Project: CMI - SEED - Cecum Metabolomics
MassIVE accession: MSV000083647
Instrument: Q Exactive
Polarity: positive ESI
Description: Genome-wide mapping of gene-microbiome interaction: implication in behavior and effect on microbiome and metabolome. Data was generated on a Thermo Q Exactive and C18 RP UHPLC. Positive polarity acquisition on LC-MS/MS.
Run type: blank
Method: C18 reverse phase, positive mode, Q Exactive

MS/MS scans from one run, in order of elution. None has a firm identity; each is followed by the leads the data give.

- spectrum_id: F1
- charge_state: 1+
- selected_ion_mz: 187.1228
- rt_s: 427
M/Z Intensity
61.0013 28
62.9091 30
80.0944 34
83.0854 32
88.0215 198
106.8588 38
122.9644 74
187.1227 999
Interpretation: Best ion formula, uncertain: C12H15N2+. This scan alone may not settle the call.

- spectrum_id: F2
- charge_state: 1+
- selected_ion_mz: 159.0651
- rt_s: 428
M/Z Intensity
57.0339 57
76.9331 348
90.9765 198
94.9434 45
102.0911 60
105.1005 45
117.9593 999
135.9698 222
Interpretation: Reads as inorganic or metal-containing ion.

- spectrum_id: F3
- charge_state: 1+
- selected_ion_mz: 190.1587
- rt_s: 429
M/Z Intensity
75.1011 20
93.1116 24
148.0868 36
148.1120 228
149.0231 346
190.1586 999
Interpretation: Composition C13H20N+; not identified further.

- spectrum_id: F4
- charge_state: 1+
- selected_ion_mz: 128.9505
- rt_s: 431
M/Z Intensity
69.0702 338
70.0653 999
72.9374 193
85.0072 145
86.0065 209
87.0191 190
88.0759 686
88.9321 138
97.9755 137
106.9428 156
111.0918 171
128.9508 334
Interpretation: Likely iron adduct ion: FeC2H3NO2+. This scan alone may not settle the call.

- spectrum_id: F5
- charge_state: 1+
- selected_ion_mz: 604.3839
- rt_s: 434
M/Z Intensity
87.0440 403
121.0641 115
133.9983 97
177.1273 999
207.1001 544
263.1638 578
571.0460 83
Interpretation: [M+NH4]+ of C34H50O8, probably Cc1cc(CCC(=O)OCCOCCOCCOC(=O)CCc2cc(C)c(O)c(C(C)(C)C)c2)cc(C(C)(C)C)c1O.
Peak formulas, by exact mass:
- 263.1638: C16H23O3+ (*CCOC(=O)CCc1cc(C)c(O)c(C(C)(C)C)c1)
- 177.1273: C12H17O+ (*Cc1cc(C)c(O)c(C(C)(C)C)c1)
- 121.0641: C8H9O+
- 87.0440: C4H7O2+
Structure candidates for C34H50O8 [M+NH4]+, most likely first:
- 84% Cc1cc(CCC(=O)OCCOCCOCCOC(=O)CCc2cc(C)c(O)c(C(C)(C)C)c2)cc(C(C)(C)C)c1O
- 16% other

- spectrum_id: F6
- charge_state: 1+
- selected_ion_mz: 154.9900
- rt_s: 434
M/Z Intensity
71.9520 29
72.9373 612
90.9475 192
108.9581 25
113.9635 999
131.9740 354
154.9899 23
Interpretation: Reads as inorganic or metal-containing ion.

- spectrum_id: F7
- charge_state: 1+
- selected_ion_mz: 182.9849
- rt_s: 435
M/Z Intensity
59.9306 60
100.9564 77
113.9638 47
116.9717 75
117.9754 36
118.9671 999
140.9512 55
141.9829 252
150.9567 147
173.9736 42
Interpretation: Reads as inorganic or metal-containing ion.

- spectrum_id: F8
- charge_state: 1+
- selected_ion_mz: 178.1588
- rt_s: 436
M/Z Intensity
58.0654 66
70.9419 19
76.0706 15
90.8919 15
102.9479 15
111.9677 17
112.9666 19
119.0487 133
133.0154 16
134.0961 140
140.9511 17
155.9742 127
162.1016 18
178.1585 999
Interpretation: Best ion formula, uncertain: C12H20N+.

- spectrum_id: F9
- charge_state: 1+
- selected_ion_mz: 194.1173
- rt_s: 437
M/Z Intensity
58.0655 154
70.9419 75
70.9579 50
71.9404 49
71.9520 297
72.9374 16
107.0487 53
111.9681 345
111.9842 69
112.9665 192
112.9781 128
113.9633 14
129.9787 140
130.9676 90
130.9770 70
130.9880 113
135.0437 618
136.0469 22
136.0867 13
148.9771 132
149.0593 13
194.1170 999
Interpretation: Likely formula C11H16NO2 ([M]+, ion C11H16NO2+).

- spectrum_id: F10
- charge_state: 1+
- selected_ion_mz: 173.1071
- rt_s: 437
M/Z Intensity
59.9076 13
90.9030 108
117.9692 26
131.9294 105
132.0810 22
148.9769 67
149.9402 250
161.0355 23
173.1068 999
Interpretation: Reads as inorganic or metal-containing ion.

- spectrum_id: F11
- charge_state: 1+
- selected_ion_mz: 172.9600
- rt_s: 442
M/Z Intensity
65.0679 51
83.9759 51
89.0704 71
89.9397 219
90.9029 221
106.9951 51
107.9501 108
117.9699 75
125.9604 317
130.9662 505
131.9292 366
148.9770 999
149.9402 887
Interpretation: Reads as inorganic or metal-containing ion.

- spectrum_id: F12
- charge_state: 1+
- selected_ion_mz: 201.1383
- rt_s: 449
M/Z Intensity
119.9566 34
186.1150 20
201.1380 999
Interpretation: Composition C13H17N2+; not identified further. This scan alone may not settle the call.

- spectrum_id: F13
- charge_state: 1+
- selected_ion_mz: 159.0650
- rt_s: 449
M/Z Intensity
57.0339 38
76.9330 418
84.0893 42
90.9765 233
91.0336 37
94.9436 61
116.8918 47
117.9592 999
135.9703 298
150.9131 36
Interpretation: Reads as inorganic or metal-containing ion.

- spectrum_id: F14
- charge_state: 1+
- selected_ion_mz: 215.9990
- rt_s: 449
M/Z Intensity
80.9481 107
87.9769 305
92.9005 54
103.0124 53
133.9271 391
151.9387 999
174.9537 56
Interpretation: Reads as inorganic or metal-containing ion.

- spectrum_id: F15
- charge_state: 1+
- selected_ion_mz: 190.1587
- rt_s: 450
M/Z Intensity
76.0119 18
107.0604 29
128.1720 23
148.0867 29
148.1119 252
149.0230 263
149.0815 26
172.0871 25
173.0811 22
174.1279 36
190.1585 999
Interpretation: Composition C13H20N+; not identified further.
